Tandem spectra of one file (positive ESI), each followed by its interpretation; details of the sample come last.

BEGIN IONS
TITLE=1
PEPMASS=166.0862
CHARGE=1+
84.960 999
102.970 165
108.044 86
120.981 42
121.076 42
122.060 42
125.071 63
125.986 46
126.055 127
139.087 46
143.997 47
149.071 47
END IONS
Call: Best ion formula, uncertain: C9H12NO2+. Possibly formed in the source. Much of the strong signal is not assigned to this ion. Observed at 1.8 min.

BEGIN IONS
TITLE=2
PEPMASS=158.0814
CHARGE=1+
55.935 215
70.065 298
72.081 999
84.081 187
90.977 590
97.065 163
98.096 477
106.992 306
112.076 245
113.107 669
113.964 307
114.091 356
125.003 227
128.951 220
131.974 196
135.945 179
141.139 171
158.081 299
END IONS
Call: Likely formula C7H11NO3 ([M+H]+, ion C7H12NO3+). Observed at 3.8 min.

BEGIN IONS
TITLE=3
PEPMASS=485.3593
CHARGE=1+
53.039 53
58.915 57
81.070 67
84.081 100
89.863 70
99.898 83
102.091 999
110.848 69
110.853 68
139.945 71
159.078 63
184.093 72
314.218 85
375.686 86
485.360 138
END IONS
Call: Best ion formula, uncertain: C26H49N2O6+. Estimated probability 0.79. Observed at 1.1 min.
Peaks:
  485.360: precursor
  102.091: C5H12NO+
  84.081: C5H10N+
  81.070: C6H9+
  53.039: C4H5+
Structure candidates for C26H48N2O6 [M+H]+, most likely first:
  CC1(C)CC(OC(=O)CCC(=O)OC2CC(C)(C)N(CCO)C(C)(C)C2)CC(C)(C)N1CCO, p=0.17
  CC(O)N1C(C)(C)CC(OC(=O)CCC(=O)OC2CC(C)(C)N(C(C)O)C(C)(C)C2)CC1(C)C, p=0.16
  CCON1C(C)(C)CC(OC(=O)CCC(=O)OC2CC(C)(C)N(OCC)C(C)(C)C2)CC1(C)C, p=0.12
  CCCCCCCCCCCC(=O)NCCCCC(NC(=O)CCCCCCC(=O)O)C(=O)O, p=0.04
  CC(O)N1C(C)(C)CC(C(CC(=O)O)(C(=O)O)C2CC(C)(C)N(C(C)O)C(C)(C)C2)CC1(C)C, p=0.03
  not listed, p=0.48

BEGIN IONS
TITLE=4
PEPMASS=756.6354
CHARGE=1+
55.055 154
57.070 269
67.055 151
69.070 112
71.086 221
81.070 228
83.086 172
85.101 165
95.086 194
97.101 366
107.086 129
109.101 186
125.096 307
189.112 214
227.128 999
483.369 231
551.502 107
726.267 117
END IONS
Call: Likely formula C44H82O8 ([M+NH4]+, ion C44H86NO8+). Class: Glycerolipids. Estimated probability 0.96. Observed at 7.9 min.
Peaks:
  551.502: C35H67O4+
  483.369: C28H51O6+
  227.128: C12H19O4+
  189.112: C9H17O4+
  125.096: C8H13O+
  109.101: C8H13+
  107.086: C8H11+
  97.101: C7H13+
  95.086: C7H11+
  85.101: C6H13+
  83.086: C6H11+
  81.070: C6H9+
  71.086: C5H11+
  69.070: C5H9+
  67.055: C5H7+
  57.070: C4H9+
  55.055: C4H7+
Structure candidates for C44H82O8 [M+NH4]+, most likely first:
  CCCCCCCCCCCCCCCC(=O)OCC(COC(=O)CCCCCCCCCCCCCCC)OC(=O)CC(C)CCC(C)C(=O)O, p=0.05
  not listed, p=0.95

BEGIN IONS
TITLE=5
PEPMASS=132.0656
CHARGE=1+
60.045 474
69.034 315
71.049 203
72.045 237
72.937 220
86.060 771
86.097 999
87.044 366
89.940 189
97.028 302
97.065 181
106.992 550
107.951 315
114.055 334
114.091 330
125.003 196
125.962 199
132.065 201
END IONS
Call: Likely formula C5H9NO3 ([M+H]+, ion C5H10NO3+). Observed at 9.3 min.

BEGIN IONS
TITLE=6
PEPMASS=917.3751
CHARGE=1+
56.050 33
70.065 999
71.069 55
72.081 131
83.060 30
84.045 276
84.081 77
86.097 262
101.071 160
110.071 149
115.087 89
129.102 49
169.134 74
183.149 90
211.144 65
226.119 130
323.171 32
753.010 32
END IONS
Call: Low-mass fragments fit 169.134 C9H17N2O+, 115.087 C5H11N2O+, 110.071 C5H8N3+, 101.071 C4H9N2O+, 86.097 C5H12N+, 84.081 C5H10N+, 84.045 C4H6NO+, 72.081 C4H10N+, 70.065 C4H8N+. Observed at 4.4 min.

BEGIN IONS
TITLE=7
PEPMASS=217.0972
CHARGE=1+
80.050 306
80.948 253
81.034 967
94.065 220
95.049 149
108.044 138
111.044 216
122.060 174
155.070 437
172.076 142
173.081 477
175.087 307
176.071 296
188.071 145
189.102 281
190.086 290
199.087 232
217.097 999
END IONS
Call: Neutral losses: H2O to 199.087, HCN to 190.086, CO to 189.102, C2H2O to 175.087. Low-mass fragments fit 122.060 C7H8NO+, 111.044 C6H7O2+, 108.044 C6H6NO+, 95.049 C6H7O+, 94.065 C6H8N+, 81.034 C5H5O+, 80.050 C5H6N+. Observed at 10.0 min.

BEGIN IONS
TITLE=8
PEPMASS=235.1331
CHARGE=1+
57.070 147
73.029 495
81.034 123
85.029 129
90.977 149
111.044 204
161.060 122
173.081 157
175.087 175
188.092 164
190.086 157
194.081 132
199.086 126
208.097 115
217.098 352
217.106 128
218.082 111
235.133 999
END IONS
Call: The ion is C14H19O3+. Observed at 4.6 min.

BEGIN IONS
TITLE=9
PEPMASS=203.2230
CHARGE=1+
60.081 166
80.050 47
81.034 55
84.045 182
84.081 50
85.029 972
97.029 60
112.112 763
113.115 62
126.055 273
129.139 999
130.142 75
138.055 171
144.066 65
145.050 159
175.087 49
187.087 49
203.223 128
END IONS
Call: [M+H]+ of C10H26N4; best candidate, uncertain: Spermine, NCCCNCCCCNCCCN. Much of the strong signal is not assigned to this ion. Observed at 0.4 min.

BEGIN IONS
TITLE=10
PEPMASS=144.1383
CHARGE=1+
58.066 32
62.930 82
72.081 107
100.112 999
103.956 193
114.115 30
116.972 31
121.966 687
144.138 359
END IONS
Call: Likely formula C8H17NO ([M+H]+, ion C8H18NO+). Estimated probability 0.74. Observed at 7.5 min.
Peaks:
  144.138: precursor
  100.112: C6H14N+
  72.081: C4H10N+

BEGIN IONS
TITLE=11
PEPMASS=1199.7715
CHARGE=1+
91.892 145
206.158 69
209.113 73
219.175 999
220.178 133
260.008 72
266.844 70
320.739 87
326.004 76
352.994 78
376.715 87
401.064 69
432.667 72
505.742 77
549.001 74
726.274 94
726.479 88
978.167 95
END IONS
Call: Likely Antioxidant 1010, CC(C)(C)c1cc(CCC(=O)OCC(COC(=O)CCc2cc(C(C)(C)C)c(O)c(C(C)(C)C)c2)(COC(=O)CCc2cc(C(C)(C)C)c(O)c(C(C)(C)C)c2)COC(=O)CCc2cc(C(C)(C)C)c(O)c(C(C)(C)C)c2)cc(C(C)(C)C)c1O (C73H108O12, [M+Na]+). A better scan would help confirm this. Estimated probability 0.76. Observed at 6.7 min.
Peaks:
  401.064: C21H14NaO7+
  219.175: C15H23O+
Structure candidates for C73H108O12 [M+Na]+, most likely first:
  Antioxidant 1010, CC(C)(C)c1cc(CCC(=O)OCC(COC(=O)CCc2cc(C(C)(C)C)c(O)c(C(C)(C)C)c2)(COC(=O)CCc2cc(C(C)(C)C)c(O)c(C(C)(C)C)c2)COC(=O)CCc2cc(C(C)(C)C)c(O)c(C(C)(C)C)c2)cc(C(C)(C)C)c1O, p=0.76
  not listed, p=0.24

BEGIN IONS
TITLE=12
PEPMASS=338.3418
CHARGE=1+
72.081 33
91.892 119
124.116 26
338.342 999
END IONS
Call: The ion is C22H44NO+. A better scan would help confirm this. Observed at 7.6 min.

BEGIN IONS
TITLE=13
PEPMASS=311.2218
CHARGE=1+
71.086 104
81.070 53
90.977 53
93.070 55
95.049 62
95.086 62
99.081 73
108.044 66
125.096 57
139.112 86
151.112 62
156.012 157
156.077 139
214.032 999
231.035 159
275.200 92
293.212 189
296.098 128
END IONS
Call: Best ion formula, uncertain: C18H31O4+. Much of the strong signal is not assigned to this ion. Observed at 3.9 min.

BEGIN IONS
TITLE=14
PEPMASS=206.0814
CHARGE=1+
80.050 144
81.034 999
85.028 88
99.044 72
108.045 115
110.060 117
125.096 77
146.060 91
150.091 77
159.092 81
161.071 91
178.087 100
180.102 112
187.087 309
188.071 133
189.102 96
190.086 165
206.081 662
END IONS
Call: Likely formula C11H11NO3 ([M+H]+, ion C11H12NO3+). Estimated probability 0.71. Observed at 9.6 min.
Peaks:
  206.081: precursor
  188.071: C11H10NO2+
  178.087: C10H12NO2+
  150.091: C9H12NO+
  146.060: C9H8NO+
  110.060: C6H8NO+
  108.045: C6H6NO+
  99.044: C5H7O2+
  85.028: C4H5O2+
  81.034: C5H5O+
  80.050: C5H6N+

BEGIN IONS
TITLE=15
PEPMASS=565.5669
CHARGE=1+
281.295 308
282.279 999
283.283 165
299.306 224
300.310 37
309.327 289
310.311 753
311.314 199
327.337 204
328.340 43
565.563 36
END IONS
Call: [M+H]+ of C36H72N2O2; probably N-[2-(hexadecanoylamino)ethyl]octadecanamide, CCCCCCCCCCCCCCCCCC(=O)NCCNC(=O)CCCCCCCCCCCCCCC or a near isomer. Estimated probability 0.73. Observed at 7.6 min.
Peaks:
  565.563: precursor
  327.337: C20H43N2O+
  310.311: C20H40NO+
  309.327: C20H41N2+
  299.306: C18H39N2O+
  282.279: C18H36NO+
  281.295: C18H37N2+
Structure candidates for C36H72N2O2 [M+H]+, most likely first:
  N-[2-(hexadecanoylamino)ethyl]octadecanamide, CCCCCCCCCCCCCCCCCC(=O)NCCNC(=O)CCCCCCCCCCCCCCC, p=0.73
  not listed, p=0.27

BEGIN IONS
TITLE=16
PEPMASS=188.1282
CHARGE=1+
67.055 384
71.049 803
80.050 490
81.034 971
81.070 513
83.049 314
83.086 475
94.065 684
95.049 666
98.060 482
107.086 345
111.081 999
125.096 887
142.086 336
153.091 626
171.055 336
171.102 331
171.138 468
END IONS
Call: The ion is C9H18NO3+. A better scan would help confirm this. Estimated probability 0.98. Observed at 1.4 min.
Peaks:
  171.102: C9H15O3+
  153.091: C9H13O2+
  125.096: C8H13O+
  111.081: C7H11O+
  107.086: C8H11+
  95.049: C6H7O+
  83.086: C6H11+
  83.049: C5H7O+
  81.070: C6H9+
  81.034: C5H5O+
  71.049: C4H7O+
  67.055: C5H7+

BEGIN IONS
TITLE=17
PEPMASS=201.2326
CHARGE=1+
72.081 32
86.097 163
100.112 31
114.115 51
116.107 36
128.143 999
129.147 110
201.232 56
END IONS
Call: Likely formula C12H28N2 ([M+H]+, ion C12H29N2+). Estimated probability 0.82. Observed at 6.6 min.
Peaks:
  201.232: precursor
  128.143: C8H18N+
  86.097: C5H12N+
Structure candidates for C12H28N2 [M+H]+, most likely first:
  N,N,N',N'-tetraethylbutane-1,4-diamine, CCN(CC)CCCCN(CC)CC, p=0.24
  not listed, p=0.76

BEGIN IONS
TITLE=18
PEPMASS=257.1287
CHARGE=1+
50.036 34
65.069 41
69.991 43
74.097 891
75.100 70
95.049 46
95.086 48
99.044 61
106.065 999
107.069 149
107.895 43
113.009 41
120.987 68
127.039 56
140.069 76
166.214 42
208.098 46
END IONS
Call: Formula candidates: C15H17N2O2+, score 0.77. If right, neutral C15H16N2O2, [M+H]+. Under C15H17N2O2+: fragment formulas: 106.065 C7H8N+, 99.044 C5H7O2+, 95.086 C7H11+, 95.049 C6H7O+. Observed at 2.7 min.

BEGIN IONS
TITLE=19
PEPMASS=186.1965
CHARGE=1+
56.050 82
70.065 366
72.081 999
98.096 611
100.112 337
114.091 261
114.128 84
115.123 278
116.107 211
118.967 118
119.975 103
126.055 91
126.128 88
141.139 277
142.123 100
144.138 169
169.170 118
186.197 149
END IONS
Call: Likely formula C10H23N3 ([M+H]+, ion C10H24N3+). Estimated probability 0.80. Observed at 7.3 min.
Peaks:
  186.197: precursor
  169.170: C10H21N2+
  141.139: C8H17N2+
  126.128: C8H16N+
  115.123: C6H15N2+
  114.128: C7H16N+
  100.112: C6H14N+
  98.096: C6H12N+
  72.081: C4H10N+
  70.065: C4H8N+
  56.050: C3H6N+

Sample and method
Sample origin: Homo sapiens
Mass spectrometer: Q Exactive
This injection: material: human milk
Tags: Human milk, Breastmilk
